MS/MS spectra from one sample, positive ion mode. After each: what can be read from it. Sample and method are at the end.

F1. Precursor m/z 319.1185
(105.070,12) (C8H9+) / (109.065,11) (C7H9O+) / (123.044,22) (C7H7O2+) / (131.052,7) / (137.061,17) (C8H9O2+) / (139.074,13) / (145.030,6) / (147.044,39) (C9H7O2+) / (149.097,19) (C10H13O+) / (163.113,7) / (167.070,100) (C9H11O3+) / (168.074,17) / (177.057,8) / (271.056,7)
-> C17H19O6+; most likely C17H18O6 as [M+H]+. No structure assigned. RT 4.8 min.
Structure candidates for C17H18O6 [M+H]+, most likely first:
COc1cc(OC)c2c(c1)OC(c1ccc(O)c(O)c1)C(O)C2: 15%
none of these: 85%

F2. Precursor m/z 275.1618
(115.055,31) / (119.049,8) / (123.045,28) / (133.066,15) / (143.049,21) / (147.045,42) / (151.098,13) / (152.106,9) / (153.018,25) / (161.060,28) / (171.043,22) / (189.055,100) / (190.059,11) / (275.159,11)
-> Small ions: 151.098 C7H11N4+. Formula: undetermined. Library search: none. RT 4.8 min.

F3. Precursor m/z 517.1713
(137.060,28) (C8H9O2+) / (145.028,25) (C9H5O2+) / (147.044,15) (C9H7O2+) / (175.039,10) (C10H7O3+) / (177.055,100) (C10H9O3+) / (178.058,13) / (201.055,13) (C12H9O3+) / (207.065,18) (C11H11O4+) / (277.088,11) / (305.082,30) / (306.084,9) / (325.109,13) / (337.108,42) (C20H17O5+) / (338.113,12)
-> Tentative composition C26H29O11+. RT 4.9 min.

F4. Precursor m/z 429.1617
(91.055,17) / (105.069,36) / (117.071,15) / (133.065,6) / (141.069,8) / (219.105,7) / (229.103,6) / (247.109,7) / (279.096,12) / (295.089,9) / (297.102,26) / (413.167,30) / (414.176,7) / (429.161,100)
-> Small ions: 133.065 C9H9O+, 91.055 C7H7+. Possible markers: 91.055 (benzyl or tropylium). Formula: undetermined. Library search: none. RT 5.1 min.

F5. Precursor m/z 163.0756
(77.039,32) (C6H5+ loss of C4H6O2) / (79.055,40) (C6H7+ loss of C4H4O2) / (91.055,68) (C7H7+ loss of C3H4O2) / (95.050,44) (C6H7O+ loss of C4H4O) / (103.054,82) (C8H7+ loss of C2H4O2) / (105.045,100) / (105.070,64) (C8H9+ loss of C2H2O2) / (107.050,78) (C7H7O+ loss of C3H4O) / (115.055,86) (C9H7+ loss of CH4O2) / (119.049,16) (C8H7O+ loss of C2H4O) / (120.057,27) (C8H8O+•) / (131.049,49) (C9H7O+ loss of CH4O) / (145.065,19) (C10H9O+ loss of H2O) / (147.044,38) (C9H7O2+ loss of CH4)
-> C10H11O2+; most likely C10H10O2 as [M+H]+. No structure assigned. RT 5.1 min.
Structure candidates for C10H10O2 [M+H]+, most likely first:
2-methoxycinnamaldehyde, COc1ccccc1C=CC=O: 13%
none of these: 87%

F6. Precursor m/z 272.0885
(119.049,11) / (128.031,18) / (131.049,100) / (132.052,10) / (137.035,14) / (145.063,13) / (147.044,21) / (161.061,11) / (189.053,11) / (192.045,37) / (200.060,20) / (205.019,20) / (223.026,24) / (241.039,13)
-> Formula: undetermined. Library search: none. RT 5.1 min.

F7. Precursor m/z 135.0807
(77.040,40) (C6H5+ loss of C3H6O) / (79.054,27) (C6H7+ loss of C3H4O) / (91.055,41) (C7H7+ loss of C2H4O) / (92.062,10) (C7H8+•) / (95.048,37) / (103.055,84) (C8H7+ loss of CH4O) / (105.044,100) / (105.071,31) (C8H9+ loss of CH2O) / (106.048,11) / (106.074,8) / (115.054,14) / (119.052,13) / (120.057,16) (C8H8O+•) / (135.080,9) (precursor)
-> C9H11O+; most likely C9H10O as [M+H]+. No structure assigned. RT 5.1 min.
Structure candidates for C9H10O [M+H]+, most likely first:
4-Vinylanisole, C=Cc1ccc(OC)cc1: 25%
2-Vinylanisole, C=Cc1ccccc1OC: 15%
none of these: 60%

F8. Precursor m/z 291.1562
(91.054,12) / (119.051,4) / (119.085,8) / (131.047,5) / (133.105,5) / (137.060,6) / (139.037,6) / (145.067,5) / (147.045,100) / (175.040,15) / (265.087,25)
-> Small ions: 137.060 C8H9O2+, 91.054 C7H7+. Formula: undetermined. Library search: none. RT 5.3 min.

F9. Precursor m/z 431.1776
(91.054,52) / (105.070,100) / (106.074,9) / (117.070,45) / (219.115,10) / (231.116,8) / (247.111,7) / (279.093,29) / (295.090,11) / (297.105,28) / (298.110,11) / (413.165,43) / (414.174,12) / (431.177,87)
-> Small ions: 117.070 C9H9+, 105.070 C8H9+, 91.054 C7H7+. Possible markers: 91.054 (benzyl or tropylium). Formula: undetermined. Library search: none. RT 5.3 min.

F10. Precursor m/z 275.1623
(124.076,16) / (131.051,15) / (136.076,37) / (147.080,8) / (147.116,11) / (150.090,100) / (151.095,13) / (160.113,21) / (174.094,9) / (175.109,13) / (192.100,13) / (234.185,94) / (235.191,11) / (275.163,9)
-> Small ions: 124.076 C7H10NO+. Formula: undetermined. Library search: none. RT 5.3 min.

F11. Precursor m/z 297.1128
(91.054,5) (C7H7+) / (105.045,4) / (107.049,100) (C7H7O+) / (108.053,9) / (117.069,5) (C9H9+) / (131.050,13) (C9H7O+) / (145.065,7) (C10H9O+) / (147.044,22) (C9H7O2+) / (148.046,4) / (157.066,4) / (173.060,20) (C11H9O2+) / (175.039,8) (C10H7O3+) / (185.061,4) / (191.073,4)
-> Tentative composition C18H17O4+. RT 5.3 min.

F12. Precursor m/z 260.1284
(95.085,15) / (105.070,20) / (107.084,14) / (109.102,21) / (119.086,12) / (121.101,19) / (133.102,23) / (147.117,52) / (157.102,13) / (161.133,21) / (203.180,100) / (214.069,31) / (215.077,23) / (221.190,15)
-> Tentative composition C15H18NO3+. RT 5.6 min.

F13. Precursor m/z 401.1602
(91.056,14) / (105.034,100) (C7H5O+) / (117.070,26) (C9H9+) / (152.107,41) / (167.071,19) (C9H11O3+) / (217.086,11) (C13H13O3+) / (224.108,44) / (307.098,13) (C19H15O4+ loss of C3H10O3) / (315.085,14) / (330.111,13) (C18H18O6+•) / (337.106,11) / (353.102,13) (C20H17O6+ loss of C2H8O) / (368.124,17) / (383.148,22)
-> Tentative composition C22H25O7+. RT 5.7 min.

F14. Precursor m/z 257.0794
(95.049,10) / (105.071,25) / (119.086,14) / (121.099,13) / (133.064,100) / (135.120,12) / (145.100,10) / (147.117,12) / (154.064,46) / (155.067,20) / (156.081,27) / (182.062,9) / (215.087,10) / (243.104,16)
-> Tentative composition C13H14NaO4+. This scan alone may not settle the call. RT 5.7 min.

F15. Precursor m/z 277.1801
(115.055,11) (C9H7+) / (117.071,28) (C9H9+) / (137.059,25) (C8H9O2+) / (143.049,14) (C10H7O+) / (145.065,100) (C10H9O+) / (146.066,9) / (162.067,25) (C10H10O2+•) / (163.074,7) / (177.091,64) (C11H13O2+) / (178.090,5) / (189.085,5) / (257.270,14) / (274.275,11) / (275.278,56)
-> Tentatively 6-Gingerol, CCCCCC(O)CC(=O)CCc1ccc(O)c(OC)c1 (C17H26O4, [M+H-H2O]+). Likely class: Phenols. RT 5.8 min.
Structure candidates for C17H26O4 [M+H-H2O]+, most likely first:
6-Gingerol, CCCCCC(O)CC(=O)CCc1ccc(O)c(OC)c1: 66%
none of these: 34%

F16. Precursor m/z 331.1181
(109.065,5) (C7H9O+) / (119.049,6) (C8H7O+) / (135.044,39) (C8H7O2+) / (136.048,4) / (137.060,10) (C8H9O2+) / (139.076,4) / (147.044,21) (C9H7O2+) / (155.070,4) (C8H11O3+) / (167.071,100) (C9H11O3+) / (168.074,9) / (177.054,5) (C10H9O3+)
-> Tentatively COc1cc(OC)c2c(c1)OC(c1ccc3c(c1)OCO3)C(O)C2 (C18H18O6, [M+H]+). RT 5.9 min.
Structure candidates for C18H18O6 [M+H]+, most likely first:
COc1cc(OC)c2c(c1)OC(c1ccc3c(c1)OCO3)C(O)C2: 68%
COc1cc(O)c(CC2OC2c2ccc3c(c2)OCO3)c(OC)c1: 4%
none of these: 28%

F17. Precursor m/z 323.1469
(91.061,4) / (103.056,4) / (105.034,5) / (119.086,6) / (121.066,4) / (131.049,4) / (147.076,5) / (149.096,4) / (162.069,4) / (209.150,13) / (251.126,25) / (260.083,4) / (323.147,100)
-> Small ions: 149.096 C10H13O+, 147.076 C5H11N2O3+. Formula: undetermined. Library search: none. RT 6.0 min.

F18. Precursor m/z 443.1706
(201.091,14) (C13H13O2+) / (229.086,20) (C14H13O3+) / (291.102,24) (C19H15O3+) / (293.081,15) (C18H13O4+) / (307.097,15) (C19H15O4+) / (308.104,19) / (319.097,14) / (323.126,13) / (337.106,25) / (351.123,16) (C21H19O5+ loss of C3H8O3) / (353.102,34) (C20H17O6+ loss of C4H10O2) / (368.126,48) (C21H20O6+•) / (383.149,100) (C22H23O6+ loss of C2H4O2) / (384.154,25)
-> C24H27O8+; most likely C24H26O8 as [M+H]+. No structure assigned. RT 6.4 min.

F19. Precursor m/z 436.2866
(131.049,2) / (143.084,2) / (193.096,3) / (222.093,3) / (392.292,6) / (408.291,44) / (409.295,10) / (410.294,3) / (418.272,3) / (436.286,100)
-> Mass differences fit CO to 408.291. Candidate ion formulas, none certain: C28H38NO3+, score 0.28. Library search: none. RT 6.6 min.

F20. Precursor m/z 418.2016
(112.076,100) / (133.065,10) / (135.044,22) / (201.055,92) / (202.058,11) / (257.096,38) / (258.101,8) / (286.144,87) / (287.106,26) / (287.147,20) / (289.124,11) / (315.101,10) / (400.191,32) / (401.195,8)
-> Mass differences fit H2O to 400.191. Small ions: 112.076 C6H10NO+. Candidate ion formulas, none certain: C18H32N3O6S+, score 0.43. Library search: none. RT 6.7 min.

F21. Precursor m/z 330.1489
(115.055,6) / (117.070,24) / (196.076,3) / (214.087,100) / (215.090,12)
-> Candidate ion formulas, none certain: C22H20NO2+, score 0.67; C14H24N3O4S+, score 0.29. Assuming C22H20NO2+: assigned ions: 214.087 C13H12NO2+, 117.070 C9H9+, 115.055 C9H7+. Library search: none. RT 6.8 min.

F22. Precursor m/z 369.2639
(105.070,11) (C8H9+) / (118.040,11) / (124.052,7) / (131.050,6) (C9H7O+) / (133.064,32) (C9H9O+) / (134.071,6) / (135.080,6) (C9H11O+) / (150.067,19) (C9H10O2+•) / (151.112,9) (C10H15O+) / (163.076,10) (C10H11O2+) / (165.091,44) (C10H13O2+) / (178.100,13) (C11H14O2+•) / (193.086,100) (C11H13O3+) / (194.089,9)
-> Tentative composition C21H37O5+. RT 6.9 min.

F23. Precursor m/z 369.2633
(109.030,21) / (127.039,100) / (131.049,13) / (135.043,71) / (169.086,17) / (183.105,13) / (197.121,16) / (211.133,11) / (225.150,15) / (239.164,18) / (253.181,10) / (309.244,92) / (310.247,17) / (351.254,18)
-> Small ions: 169.086 C9H13O3+, 131.049 C9H7O+, 127.039 C6H7O3+. Formula: undetermined. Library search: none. RT 7.9 min.

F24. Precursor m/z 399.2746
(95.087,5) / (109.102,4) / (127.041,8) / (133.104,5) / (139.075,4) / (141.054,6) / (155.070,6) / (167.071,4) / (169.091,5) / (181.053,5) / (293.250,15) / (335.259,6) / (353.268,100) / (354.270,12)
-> Composition C22H39O6+; not identified further. RT 8.0 min.

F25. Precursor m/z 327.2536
(81.071,17) / (95.086,22) (C7H11+) / (97.029,15) (C5H5O2+) / (107.086,21) (C8H11+) / (109.029,73) (C6H5O2+) / (109.102,17) (C8H13+) / (111.044,25) (C6H7O2+) / (119.086,15) (C9H11+) / (121.102,14) (C9H13+) / (123.044,35) (C7H7O2+) / (127.040,100) (C6H7O3+) / (131.085,13) (C10H11+) / (137.061,13) (C8H9O2+) / (137.096,15) (C9H13O+)
-> C19H35O4+; most likely C19H34O4 as [M+H]+. No structure assigned. RT 8.1 min.
Structure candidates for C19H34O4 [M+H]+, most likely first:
4-hydroxy-5-methoxy-5-methyl-3-tridecylideneoxolan-2-one, CCCCCCCCCCCCC=C1C(=O)OC(C)(OC)C1O: 13%
CCCCCCCCCCCCCC=C1C(=O)OC(C)(O)C1O (in silico): 8%
none of these: 79%

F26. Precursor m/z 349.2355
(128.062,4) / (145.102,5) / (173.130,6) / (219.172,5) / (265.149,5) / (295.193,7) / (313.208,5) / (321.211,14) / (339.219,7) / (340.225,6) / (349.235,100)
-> Composition C19H34NaO4+; not identified further. Another ion of the same compound would help confirm this. RT 8.1 min.

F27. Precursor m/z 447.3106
(95.087,8) / (103.055,14) (C8H7+) / (107.086,10) (C8H11+) / (109.102,10) (C8H13+) / (131.050,100) (C9H7O+) / (132.055,9) / (135.117,8) (C10H15+) / (141.128,13) (C9H17O+) / (149.060,13) (C9H9O2+) / (149.130,7) / (151.112,8) (C10H15O+) / (167.034,58) (C8H7O4+) / (245.230,13) / (299.255,9)
-> Tentative composition C27H43O5+. RT 8.2 min.

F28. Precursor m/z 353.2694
(95.086,45) (C7H11+) / (107.086,20) (C8H11+) / (109.029,51) (C6H5O2+) / (109.101,37) (C8H13+) / (111.045,19) (C6H7O2+) / (119.086,28) (C9H11+) / (121.102,29) (C9H13+) / (123.044,39) (C7H7O2+) / (127.039,100) (C6H7O3+) / (131.086,24) (C10H11+) / (133.102,26) (C10H13+) / (139.038,20) (C7H7O3+) / (145.101,23) (C11H13+) / (159.117,19) (C12H15+)
-> Tentative composition C21H37O4+. RT 8.3 min.

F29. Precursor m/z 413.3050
(105.070,55) (C8H9+) / (106.073,6) / (115.054,20) (C9H7+) / (133.064,80) (C9H9O+) / (134.069,5) / (263.231,4) / (281.247,100) (C18H33O2+) / (282.251,25) / (283.251,4)
-> Tentative composition C27H41O3+. RT 9.4 min.

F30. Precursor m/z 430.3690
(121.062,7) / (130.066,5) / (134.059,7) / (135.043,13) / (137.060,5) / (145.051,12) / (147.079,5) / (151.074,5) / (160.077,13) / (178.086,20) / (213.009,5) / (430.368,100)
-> Small ions: 145.051 C7H5N4+, 137.060 C8H9O2+. Formula: undetermined. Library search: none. RT 10.2 min.

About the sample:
Source given for the study: food metagenome
Instrument: maXis
Material: food
Method: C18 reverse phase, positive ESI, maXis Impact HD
Extract: ethanol-water
Data set: GFOP - Food - Plate1-26;28
